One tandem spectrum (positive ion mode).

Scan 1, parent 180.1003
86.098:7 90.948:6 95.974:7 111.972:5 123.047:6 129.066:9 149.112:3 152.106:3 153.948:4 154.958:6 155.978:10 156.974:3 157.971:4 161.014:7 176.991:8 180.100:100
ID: Best ion formula, uncertain: C8H15NNaO2+. This ion alone may not settle the call. RT 40 s.

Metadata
Source: Homo sapiens
Acquired on: maXis
Sample: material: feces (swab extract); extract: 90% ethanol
Project: AMG 500 09202016
Keywords: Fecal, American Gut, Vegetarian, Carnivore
